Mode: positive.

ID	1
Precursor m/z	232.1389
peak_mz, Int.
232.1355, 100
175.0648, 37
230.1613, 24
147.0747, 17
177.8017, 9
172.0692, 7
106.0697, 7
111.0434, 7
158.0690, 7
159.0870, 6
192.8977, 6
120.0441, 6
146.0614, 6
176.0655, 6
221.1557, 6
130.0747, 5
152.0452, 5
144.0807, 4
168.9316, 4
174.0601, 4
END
Probably not a sample metabolite as such: calcium adduct ion, CaC13H22N+. This scan alone may not settle the call. Eluted at 217 s.

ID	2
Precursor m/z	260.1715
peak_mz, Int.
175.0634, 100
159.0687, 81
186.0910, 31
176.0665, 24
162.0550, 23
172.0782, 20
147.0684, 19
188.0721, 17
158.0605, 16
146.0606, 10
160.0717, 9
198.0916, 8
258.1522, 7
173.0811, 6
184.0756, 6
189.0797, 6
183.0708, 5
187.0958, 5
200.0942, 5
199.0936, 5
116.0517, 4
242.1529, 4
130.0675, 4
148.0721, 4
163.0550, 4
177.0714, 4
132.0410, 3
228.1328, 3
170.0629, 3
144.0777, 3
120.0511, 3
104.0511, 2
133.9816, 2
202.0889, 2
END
Probably not a sample metabolite as such: calcium adduct ion, CaC15H26N+. Eluted at 218 s.

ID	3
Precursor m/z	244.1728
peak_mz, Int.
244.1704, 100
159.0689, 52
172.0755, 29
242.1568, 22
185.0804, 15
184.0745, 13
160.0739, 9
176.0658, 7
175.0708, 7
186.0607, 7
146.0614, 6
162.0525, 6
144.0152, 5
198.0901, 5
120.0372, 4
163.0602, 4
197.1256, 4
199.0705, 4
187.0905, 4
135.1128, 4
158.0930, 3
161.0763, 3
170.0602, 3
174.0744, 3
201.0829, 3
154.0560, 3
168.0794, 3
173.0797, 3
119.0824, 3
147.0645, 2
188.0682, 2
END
[M+H]+ of C16H21NO, probably HHQ, CCCCCCCc1cc(=O)c2ccccc2[nH]1. This scan alone may not settle the call. Eluted at 218 s.
Candidates for C16H21NO [M+H]+, with the chance of each: HHQ, CCCCCCCc1cc(=O)c2ccccc2[nH]1: 0.89 | other: 0.11
Peak formulas, by exact mass: 244.1704 = C16H22NO+ (precursor) | 172.0755 = C11H10NO+ (*CCc1cc(=O)c2ccccc2[nH]1) | 146.0614 = C9H8NO+ (*c1cc(=O)c2ccccc2[nH]1)

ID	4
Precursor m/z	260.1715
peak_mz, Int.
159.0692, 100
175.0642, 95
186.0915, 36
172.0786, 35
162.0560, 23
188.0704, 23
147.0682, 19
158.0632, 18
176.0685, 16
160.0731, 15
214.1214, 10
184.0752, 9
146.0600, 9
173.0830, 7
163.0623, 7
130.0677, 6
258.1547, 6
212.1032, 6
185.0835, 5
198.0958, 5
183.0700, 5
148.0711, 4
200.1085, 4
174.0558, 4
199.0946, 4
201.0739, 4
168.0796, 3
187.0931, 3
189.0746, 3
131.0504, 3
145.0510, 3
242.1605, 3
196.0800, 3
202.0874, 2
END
Probably not a sample metabolite as such: calcium adduct ion, CaC15H26N+. Eluted at 220 s.

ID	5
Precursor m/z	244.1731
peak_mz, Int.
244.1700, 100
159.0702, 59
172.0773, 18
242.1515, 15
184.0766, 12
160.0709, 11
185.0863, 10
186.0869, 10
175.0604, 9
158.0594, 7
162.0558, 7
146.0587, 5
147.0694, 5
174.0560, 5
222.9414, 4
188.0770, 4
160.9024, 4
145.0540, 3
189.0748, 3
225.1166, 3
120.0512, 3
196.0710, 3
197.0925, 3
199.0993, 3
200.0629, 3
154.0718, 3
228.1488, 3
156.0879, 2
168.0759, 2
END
HHQ, CCCCCCCc1cc(=O)c2ccccc2[nH]1; C16H21NO, [M+H]+. No standard was run. Eluted at 221 s.

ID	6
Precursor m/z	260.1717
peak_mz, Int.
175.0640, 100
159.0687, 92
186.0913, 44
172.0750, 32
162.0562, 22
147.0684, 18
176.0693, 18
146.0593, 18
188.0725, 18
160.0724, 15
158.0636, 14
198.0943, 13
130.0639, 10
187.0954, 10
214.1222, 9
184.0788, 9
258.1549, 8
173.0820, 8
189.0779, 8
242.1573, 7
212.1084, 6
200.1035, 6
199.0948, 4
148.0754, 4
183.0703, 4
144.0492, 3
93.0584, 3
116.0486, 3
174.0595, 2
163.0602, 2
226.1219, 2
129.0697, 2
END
Probably not a sample metabolite as such: calcium adduct ion, CaC15H26N+. Eluted at 222 s.

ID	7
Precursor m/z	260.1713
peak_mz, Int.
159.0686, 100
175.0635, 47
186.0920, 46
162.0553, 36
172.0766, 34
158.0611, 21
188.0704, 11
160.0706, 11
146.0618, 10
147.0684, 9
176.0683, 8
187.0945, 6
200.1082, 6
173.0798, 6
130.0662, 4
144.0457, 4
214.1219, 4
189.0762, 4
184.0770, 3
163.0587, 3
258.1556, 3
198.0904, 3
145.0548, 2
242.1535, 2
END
Probably not a sample metabolite as such: calcium adduct ion, CaC15H26N+. Eluted at 231 s.

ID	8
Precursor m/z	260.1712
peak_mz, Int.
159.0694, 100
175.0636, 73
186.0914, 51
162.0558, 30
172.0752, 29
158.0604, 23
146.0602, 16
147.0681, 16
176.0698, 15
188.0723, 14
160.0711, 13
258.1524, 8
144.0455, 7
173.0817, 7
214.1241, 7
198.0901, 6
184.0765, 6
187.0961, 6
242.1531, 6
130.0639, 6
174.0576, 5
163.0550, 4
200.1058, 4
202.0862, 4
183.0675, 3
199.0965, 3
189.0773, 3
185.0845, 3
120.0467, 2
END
Probably not a sample metabolite as such: calcium adduct ion, CaC15H26N+. Eluted at 233 s.

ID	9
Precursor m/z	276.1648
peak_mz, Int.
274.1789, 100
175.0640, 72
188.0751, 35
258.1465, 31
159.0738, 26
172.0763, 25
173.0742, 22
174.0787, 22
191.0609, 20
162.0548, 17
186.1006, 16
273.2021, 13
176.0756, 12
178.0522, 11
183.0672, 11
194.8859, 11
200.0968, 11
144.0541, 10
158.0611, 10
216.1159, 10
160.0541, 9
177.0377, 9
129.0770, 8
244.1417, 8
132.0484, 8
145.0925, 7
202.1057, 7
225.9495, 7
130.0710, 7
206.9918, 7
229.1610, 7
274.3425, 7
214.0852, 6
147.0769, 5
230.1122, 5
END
Probably not a sample metabolite as such: calcium adduct ion, CaC15H26NO+. This scan alone may not settle the call. Eluted at 233 s.

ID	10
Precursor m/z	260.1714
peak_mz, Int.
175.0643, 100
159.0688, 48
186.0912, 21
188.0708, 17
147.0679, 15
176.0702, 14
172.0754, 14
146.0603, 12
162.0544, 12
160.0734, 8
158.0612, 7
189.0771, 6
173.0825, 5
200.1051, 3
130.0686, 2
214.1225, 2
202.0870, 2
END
Probably not a sample metabolite as such: calcium adduct ion, CaC15H26N+. Eluted at 239 s.

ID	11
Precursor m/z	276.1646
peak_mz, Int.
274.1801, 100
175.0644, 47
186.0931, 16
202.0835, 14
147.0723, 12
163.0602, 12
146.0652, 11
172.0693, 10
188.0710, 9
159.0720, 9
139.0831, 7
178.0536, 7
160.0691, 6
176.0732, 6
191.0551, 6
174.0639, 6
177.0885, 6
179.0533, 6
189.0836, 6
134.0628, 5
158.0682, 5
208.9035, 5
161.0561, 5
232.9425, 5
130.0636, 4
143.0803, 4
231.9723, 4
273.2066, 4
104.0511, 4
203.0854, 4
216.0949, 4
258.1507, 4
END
Probably not a sample metabolite as such: calcium adduct ion, CaC15H26NO+. This scan alone may not settle the call. Eluted at 240 s.

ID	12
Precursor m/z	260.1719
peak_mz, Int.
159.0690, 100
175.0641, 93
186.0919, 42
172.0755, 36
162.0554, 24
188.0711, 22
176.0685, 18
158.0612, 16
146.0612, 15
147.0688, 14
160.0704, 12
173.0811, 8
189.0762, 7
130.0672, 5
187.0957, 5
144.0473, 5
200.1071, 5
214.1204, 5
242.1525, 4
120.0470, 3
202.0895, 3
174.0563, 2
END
Probably not a sample metabolite as such: calcium adduct ion, CaC15H26N+. Eluted at 241 s.

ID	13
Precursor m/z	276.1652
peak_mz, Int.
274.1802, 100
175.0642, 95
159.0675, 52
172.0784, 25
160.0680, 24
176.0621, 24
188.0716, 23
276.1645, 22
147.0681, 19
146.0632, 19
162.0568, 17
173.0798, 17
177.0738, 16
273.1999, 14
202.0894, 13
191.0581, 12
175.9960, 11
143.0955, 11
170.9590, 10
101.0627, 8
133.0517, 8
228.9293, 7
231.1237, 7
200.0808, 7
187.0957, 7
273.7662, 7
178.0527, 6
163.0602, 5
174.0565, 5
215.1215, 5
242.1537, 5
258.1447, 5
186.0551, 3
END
Probably not a sample metabolite as such: calcium adduct ion, CaC15H26NO+. This scan alone may not settle the call. Eluted at 242 s.

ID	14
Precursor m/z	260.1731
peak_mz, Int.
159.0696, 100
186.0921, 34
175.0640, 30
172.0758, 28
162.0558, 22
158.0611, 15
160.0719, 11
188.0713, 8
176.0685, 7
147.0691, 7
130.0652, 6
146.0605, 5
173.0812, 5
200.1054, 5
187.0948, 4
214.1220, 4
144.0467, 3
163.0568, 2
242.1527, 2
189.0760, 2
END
Probably not a sample metabolite as such: calcium adduct ion, CaC15H26N+. Eluted at 243 s.

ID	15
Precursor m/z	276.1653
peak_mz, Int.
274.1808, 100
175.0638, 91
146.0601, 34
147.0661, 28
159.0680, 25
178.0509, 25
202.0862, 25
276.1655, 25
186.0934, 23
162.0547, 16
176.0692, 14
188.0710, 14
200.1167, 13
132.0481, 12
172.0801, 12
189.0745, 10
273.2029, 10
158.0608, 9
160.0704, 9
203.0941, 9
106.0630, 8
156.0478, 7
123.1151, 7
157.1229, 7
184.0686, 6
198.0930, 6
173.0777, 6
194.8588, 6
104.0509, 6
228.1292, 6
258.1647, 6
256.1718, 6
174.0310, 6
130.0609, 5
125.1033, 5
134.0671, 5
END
Probably not a sample metabolite as such: calcium adduct ion, CaC15H26NO+. Eluted at 244 s.

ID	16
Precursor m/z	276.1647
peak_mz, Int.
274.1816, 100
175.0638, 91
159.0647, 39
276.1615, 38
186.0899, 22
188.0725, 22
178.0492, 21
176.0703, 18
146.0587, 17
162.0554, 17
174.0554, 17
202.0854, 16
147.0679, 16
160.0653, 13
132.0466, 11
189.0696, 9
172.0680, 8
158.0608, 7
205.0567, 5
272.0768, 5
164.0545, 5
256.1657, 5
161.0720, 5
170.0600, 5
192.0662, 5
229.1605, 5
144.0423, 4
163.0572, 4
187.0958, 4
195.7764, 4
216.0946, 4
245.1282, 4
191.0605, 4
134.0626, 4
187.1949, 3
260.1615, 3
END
Probably not a sample metabolite as such: calcium adduct ion, CaC15H26NO+. This scan alone may not settle the call. Eluted at 246 s.

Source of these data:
Source: Pseudomonas aeruginosa
Instrument: microTOF LC
Study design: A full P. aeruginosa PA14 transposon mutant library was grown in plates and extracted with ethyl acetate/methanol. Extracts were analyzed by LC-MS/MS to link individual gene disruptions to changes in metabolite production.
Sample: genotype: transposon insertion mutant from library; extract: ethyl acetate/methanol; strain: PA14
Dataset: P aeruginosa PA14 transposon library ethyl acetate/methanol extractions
Keywords: proteomics
